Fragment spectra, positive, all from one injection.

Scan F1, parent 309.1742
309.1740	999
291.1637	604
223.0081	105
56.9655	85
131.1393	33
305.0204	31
Tentative formulas, best first: C14H29O5S+, score 0.22. Precursor loses H2O to 291.1637. Eluted at 11.1 min.

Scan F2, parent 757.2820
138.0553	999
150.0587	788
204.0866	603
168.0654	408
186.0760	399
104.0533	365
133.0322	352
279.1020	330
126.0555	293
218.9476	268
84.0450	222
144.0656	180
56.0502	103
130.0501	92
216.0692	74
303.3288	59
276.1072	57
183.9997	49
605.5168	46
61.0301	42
Fragments with one fitting formula: 168.0654 C8H10NO3+, 144.0656 C6H10NO3+, 138.0553 C7H8NO2+, 130.0501 C5H8NO3+, 126.0555 C6H8NO2+, 84.0450 C4H6NO+. Eluted at 1.5 min.

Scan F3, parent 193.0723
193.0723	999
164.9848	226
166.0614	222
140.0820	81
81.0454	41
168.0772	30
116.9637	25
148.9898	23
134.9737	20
The ion is C8H9N4O2+. A better scan would help confirm this. Eluted at 2.2 min.

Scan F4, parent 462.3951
74.0971	999	C4H12N+
218.9158	258
57.0707	121	C4H9+
218.9415	92
451.0508	58
91.9065	57
124.8880	51
Tentative composition C29H52NO3+. Confidence 0.74. Eluted at 12.3 min.

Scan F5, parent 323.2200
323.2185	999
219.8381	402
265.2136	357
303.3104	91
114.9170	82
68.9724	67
The ion is C17H32NaO4+. This ion alone may not settle the call. Eluted at 10.9 min.

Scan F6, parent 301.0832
172.0406	999	C5H11NNaO2S+ (loss of C5H7NO3)
152.0322	960	C5H7NNaO3+ (loss of C5H11NO2S)
283.0737	411	C10H16N2NaO4S+ (loss of H2O)
256.0634	163
219.9556	160
170.0430	117	C5H9NNaO4+ (loss of C5H9NOS)
265.0623	92
284.0573	47	C10H15NNaO5S+ (loss of NH3)
126.0351	46	C4H9NNaS+ (loss of C6H9NO5)
153.0155	44	C5H6NaO4+ (loss of C5H12N2OS)
Tentatively gamma-Glutamylmethionine, CSCCC(NC(=O)CCC(N)C(=O)O)C(=O)O (C10H18N2O5S, [M+Na]+). Confidence 0.63. Eluted at 1.5 min.
Ranked candidates for C10H18N2O5S [M+Na]+: gamma-Glutamylmethionine, CSCCC(NC(=O)CCC(N)C(=O)O)C(=O)O, p=0.63; something else, p=0.37

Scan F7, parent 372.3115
74.0972	999	C4H12N+
219.8454	149
57.0707	101	C4H9+
219.8194	69
269.1769	51
303.3165	48
97.8845	42
108.9590	42
The ion is C21H42NO4+. A better scan would help confirm this. Confidence 0.97. Eluted at 11.1 min.

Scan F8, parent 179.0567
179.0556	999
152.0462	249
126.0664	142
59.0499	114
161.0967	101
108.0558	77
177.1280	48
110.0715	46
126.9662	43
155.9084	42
C7H7N4O2+; most likely C7H6N4O2 as [M+H]+. No structure assigned. Eluted at 1.6 min.

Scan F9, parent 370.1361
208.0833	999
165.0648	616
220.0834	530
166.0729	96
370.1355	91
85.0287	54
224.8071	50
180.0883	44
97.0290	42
Tentative formulas, best first: C14H20N5O7+, score 0.47; C14H28NO6S2+, score 0.36. Precursor loses C6H10O5 to 208.0833. Fragments with one fitting formula: 166.0729 C6H8N5O+, 85.0287 C4H5O2+. Eluted at 1.5 min.

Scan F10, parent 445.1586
223.0829	999	C9H11N4O3+
166.0488	354	C6H6N4O2+•
167.0567	285	C6H7N4O2+
Tentative composition C18H21N8O6+. Confidence 0.57. Eluted at 3.0 min.

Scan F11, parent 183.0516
155.0565	999	C5H7N4O2+ (loss of CO)
183.0513	502	C6H7N4O3+ precursor
84.0563	167	C3H6N3+ (loss of C3HNO3)
116.9666	166
140.9829	80
113.9643	67
139.9828	55
142.9817	53
170.9760	50
117.9664	50
127.0618	49	C4H7N4O+ (loss of C2O2)
158.9774	48
Tentative composition C6H7N4O3+. The call may need more than this one scan. Confidence 0.84. Eluted at 3.0 min.
Ranked candidates for C6H6N4O3 [M+H]+: 7-hydroxy-4a,5-dihydro-1H-pteridine-2,4-dione, O=C1NC(=O)C2NC=C(O)N=C2N1, p=0.05; 1,4a,5,7-tetrahydropyrimido[5,4-d]pyrimidine-2,4,6-trione, O=C1NC(=O)C2NC(=O)NC=C2N1, p=0.04; 1,5,7,8-tetrahydropteridine-2,4,6-trione, O=C1CNc2[nH]c(=O)[nH]c(=O)c2N1, p=0.04; 7-hydroxy-1,5,7,8-tetrahydropteridine-2,6-dione, O=C1Nc2cnc(=O)[nH]c2NC1O, p=0.03; 7-hydroxy-3,5,7,8-tetrahydropteridine-4,6-dione, O=C1Nc2c(nc[nH]c2=O)NC1O, p=0.03; something else, p=0.81

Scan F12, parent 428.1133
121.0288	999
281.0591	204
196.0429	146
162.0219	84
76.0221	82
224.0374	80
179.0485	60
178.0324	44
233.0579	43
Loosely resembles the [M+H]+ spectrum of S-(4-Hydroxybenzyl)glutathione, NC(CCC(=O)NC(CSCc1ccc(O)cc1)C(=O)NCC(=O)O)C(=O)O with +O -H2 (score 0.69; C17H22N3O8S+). Tentative formulas, best first: C17H22N3O8S+, score 0.37. Eluted at 4.0 min.

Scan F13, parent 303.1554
140.0709	999	C7H10NO2+ (loss of C6H13NO4)
218.1973	466
72.0815	446	C4H10N+
184.0975	321	C9H14NO3+ (loss of C4H9NO3)
118.0869	303	C5H12NO2+ (loss of C8H11NO4)
112.0763	221	C6H10NO+ (loss of C7H13NO5)
186.0762	193	C8H12NO4+ (loss of C5H11NO2)
230.1032	184	C10H16NO5+ (loss of C3H7NO)
130.0504	57	C5H8NO3+ (loss of C8H15NO3)
C13H23N2O6+; most likely C13H22N2O6 as [M+H]+. No structure assigned. Likely class: Carboxylic acids and derivatives. Confidence 0.90. Eluted at 1.6 min.

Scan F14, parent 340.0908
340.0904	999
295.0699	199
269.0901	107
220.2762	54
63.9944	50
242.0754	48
Tentative formulas, best first: C15H13F3N3O3+, score 0.88. The first would be C15H12F3N3O3 as [M+H]+. If C15H13F3N3O3+: fragments: 295.0699 C14H10F3N2O2+, 269.0901 C13H12F3N2O+. Precursor loses CH3NO to 295.0699. Eluted at 3.6 min.

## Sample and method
Organism: Synechococcus elongatus
MS platform: Q Exactive HF
Preparation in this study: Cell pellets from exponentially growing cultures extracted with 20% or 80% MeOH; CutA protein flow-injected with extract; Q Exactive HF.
Run details: genotype: wild type; treatment: CutA protein flow injection; extract: 20% methanol
Project: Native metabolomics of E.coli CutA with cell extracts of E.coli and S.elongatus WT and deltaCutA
Keywords: CutA, native metabolomics
